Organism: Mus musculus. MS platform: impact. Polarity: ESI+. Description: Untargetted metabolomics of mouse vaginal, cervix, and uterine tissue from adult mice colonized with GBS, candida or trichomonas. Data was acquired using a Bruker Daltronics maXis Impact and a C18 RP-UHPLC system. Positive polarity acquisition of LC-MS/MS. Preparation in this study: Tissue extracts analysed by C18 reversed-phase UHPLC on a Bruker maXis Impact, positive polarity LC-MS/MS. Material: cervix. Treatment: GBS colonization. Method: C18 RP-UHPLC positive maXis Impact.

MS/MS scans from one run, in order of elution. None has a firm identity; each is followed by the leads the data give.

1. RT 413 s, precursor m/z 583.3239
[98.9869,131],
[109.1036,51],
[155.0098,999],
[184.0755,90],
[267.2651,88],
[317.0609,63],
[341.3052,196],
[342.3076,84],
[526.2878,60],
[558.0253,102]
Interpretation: Probably LPI 18:0, C27H53O12P, as [M+H-H2O]+. Confidence 0.78.
Peak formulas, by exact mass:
- m/z 155.0098 C3H8O5P+
- m/z 341.3052 C21H41O3+

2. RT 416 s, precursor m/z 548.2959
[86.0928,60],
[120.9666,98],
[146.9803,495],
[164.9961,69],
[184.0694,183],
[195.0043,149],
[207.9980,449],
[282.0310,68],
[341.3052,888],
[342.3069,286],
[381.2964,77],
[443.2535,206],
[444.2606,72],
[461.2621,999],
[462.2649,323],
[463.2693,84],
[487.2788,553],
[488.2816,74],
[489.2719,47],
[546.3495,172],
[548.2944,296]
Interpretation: Tentatively the lipid LPS 18:0 (C24H48NO9P, [M+Na]+). Confidence 0.65.
Peak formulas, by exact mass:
- m/z 146.9803 C3HNO6+•
- m/z 207.9980 C3H8NNaO6P+
- m/z 341.3052 C21H41O3+
- m/z 381.2964 C21H42NaO4+ loss of C3H6NO5P
- m/z 461.2621 C21H43NaO7P+ loss of C3H5NO2
- m/z 487.2788 C23H45NaO7P+ loss of CH3NO2
- m/z 548.2944 C24H48NNaO9P+ precursor

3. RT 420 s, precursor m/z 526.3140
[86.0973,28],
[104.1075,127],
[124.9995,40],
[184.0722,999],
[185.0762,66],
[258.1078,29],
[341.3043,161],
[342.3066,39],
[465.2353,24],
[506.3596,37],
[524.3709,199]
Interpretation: Tentatively the lipid LPS 18:0 (C24H48NO9P, [M+H]+). Confidence 0.56.
Peak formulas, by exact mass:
- m/z 104.1075 C5H14NO+
- m/z 184.0722 C5H15NO4P+
- m/z 341.3043 C21H41O3+ loss of C3H8NO6P

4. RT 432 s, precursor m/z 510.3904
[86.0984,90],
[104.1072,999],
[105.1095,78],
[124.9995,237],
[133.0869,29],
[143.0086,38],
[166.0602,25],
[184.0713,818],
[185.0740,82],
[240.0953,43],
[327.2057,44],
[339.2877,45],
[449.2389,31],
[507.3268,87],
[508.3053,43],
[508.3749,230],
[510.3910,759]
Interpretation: C26H57NO6P+; most likely C26H56NO6P as [M+H]+. No structure assigned. Class: Glycerophospholipids. A better scan would help confirm this. Confidence 0.92.
Peak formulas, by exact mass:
- m/z 104.1072 C5H14NO+
- m/z 124.9995 C2H6O4P+
- m/z 510.3910 C26H57NO6P+ precursor

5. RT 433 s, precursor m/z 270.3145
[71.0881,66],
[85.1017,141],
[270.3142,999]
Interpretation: The ion is C18H40N+. Class: Organonitrogen compounds. Confidence 1.00.
Peak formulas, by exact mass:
- m/z 85.1017 C6H13+ loss of C12H27N
- m/z 270.3142 C18H40N+ precursor

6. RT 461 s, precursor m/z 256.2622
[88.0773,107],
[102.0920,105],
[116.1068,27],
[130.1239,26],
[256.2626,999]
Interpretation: [M+H]+ of C16H33NO; probably Palmitamide, CCCCCCCCCCCCCCCC(N)=O or a near isomer.

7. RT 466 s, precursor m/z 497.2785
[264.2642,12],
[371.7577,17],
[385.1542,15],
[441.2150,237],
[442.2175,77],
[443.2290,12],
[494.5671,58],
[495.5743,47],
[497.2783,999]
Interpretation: C28H43NaO4P+; most likely C28H43O4P as [M+Na]+. No structure assigned. Class: Organic phosphoric acids and derivatives. Another ion of the same compound would help confirm this. Confidence 0.84.
Peak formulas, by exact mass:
- m/z 385.1542 C20H27NaO4P+ loss of C8H16
- m/z 441.2150 C24H35NaO4P+ loss of C4H8
- m/z 443.2290 C24H37NaO4P+ loss of C4H6
- m/z 497.2783 C28H43NaO4P+ precursor

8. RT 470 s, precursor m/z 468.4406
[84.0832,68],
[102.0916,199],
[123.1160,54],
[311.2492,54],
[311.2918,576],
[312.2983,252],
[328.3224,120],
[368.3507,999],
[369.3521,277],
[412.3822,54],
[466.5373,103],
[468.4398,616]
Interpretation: [M+H]+ of C29H57NO3; a weak lead is CCCCCCCCCCCCCCCCCC(=O)OCCN1C(C)(C)CC(O)CC1(C)C or something close to it. Class: Fatty Acyls. Confidence 0.62.
Chance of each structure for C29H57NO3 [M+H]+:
- CCCCCCCCCCCCCCCCCC(=O)OCCN1C(C)(C)CC(O)CC1(C)C: 62%
- other: 38%
Peak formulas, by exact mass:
- m/z 102.0916 C5H12NO+
- m/z 123.1160 C9H15+
- m/z 328.3224 C20H42NO2+ loss of C9H16O
- m/z 368.3507 C23H46NO2+ loss of C6H12O
- m/z 468.4398 C29H58NO3+ precursor

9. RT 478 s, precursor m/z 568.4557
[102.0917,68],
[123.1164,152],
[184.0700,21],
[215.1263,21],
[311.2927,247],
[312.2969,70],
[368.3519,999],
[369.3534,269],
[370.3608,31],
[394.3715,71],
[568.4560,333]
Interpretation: C33H62NO6+; most likely C33H61NO6 as [M+H]+. No structure assigned. Confidence 0.85.
Chance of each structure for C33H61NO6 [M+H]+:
- CCCCCCCCCCCCCCCCCC(=O)OCCN1C(C)(C)CC(OC(=O)CCC(=O)O)CC1(C)C (in silico): 21%
- other: 79%
Peak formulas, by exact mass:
- m/z 102.0917 C5H12NO+
- m/z 123.1164 C9H15+
- m/z 311.2927 C20H39O2+
- m/z 368.3519 C23H46NO2+
- m/z 568.4560 C33H62NO6+ precursor

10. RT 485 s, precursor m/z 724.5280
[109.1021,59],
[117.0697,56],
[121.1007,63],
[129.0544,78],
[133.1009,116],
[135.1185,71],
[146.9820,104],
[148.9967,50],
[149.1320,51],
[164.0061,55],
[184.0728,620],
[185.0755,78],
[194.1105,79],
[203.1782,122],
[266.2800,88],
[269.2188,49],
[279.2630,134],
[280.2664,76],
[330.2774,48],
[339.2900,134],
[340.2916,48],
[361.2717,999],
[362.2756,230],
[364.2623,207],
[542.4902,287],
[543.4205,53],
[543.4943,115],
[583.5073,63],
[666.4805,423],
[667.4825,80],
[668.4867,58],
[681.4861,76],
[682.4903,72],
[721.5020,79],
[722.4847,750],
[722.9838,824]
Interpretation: The ion is C41H75NO7P+.

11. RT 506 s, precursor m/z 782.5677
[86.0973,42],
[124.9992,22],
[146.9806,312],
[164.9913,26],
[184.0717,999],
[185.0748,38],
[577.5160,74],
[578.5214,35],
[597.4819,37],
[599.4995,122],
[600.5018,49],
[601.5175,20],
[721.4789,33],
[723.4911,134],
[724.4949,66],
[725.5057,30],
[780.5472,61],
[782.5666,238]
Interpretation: Ion formula probably C42H82NNaO8P+. Class: Glycerophospholipids. Confidence 0.64.
Peak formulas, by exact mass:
- m/z 86.0973 C5H12N+
- m/z 146.9806 C2H5NaO4P+
- m/z 723.4911 C39H73NaO8P+ loss of C3H9N
- m/z 782.5666 C42H82NNaO8P+ precursor

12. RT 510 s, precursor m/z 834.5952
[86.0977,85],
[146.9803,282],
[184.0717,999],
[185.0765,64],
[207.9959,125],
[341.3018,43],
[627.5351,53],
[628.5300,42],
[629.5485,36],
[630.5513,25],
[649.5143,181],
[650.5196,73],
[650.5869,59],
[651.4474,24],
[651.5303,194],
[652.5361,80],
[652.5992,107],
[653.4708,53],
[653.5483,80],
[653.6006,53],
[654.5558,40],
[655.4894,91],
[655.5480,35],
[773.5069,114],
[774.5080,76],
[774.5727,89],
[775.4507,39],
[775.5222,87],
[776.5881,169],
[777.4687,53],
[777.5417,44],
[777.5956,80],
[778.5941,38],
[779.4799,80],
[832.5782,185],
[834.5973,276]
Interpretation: The ion is C48H85NO8P+. A better scan would help confirm this.

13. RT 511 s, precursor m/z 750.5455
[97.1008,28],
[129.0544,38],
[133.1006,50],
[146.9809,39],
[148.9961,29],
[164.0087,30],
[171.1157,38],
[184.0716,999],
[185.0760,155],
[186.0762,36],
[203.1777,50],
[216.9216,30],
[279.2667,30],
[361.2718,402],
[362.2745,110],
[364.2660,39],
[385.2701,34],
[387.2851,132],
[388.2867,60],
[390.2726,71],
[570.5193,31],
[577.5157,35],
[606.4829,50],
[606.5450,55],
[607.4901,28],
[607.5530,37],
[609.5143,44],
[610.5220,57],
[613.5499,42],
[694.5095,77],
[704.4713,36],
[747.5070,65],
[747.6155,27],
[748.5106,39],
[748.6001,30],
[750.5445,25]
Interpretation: The ion is C43H77NO7P+.

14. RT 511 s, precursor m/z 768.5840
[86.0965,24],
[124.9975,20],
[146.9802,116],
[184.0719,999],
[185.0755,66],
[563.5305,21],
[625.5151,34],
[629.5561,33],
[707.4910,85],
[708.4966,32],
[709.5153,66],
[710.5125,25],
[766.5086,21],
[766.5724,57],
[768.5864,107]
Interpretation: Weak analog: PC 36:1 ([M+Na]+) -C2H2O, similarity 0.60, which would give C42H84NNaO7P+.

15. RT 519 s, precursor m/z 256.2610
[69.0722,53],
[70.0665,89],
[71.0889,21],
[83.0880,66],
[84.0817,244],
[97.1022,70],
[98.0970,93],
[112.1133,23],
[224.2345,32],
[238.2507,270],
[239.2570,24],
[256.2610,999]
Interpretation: Precursor loses H2O to 238.2507, CH4O to 224.2345.

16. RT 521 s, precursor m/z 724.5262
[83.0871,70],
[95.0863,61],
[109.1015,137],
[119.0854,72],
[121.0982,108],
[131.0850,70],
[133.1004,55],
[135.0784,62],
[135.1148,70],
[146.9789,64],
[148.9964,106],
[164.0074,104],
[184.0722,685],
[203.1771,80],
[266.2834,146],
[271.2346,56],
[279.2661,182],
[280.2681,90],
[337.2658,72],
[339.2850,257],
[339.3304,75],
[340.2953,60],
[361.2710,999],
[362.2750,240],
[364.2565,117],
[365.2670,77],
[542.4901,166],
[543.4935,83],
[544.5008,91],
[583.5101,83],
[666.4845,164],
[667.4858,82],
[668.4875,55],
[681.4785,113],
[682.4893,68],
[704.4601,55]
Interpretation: The ion is C41H75NO7P+.
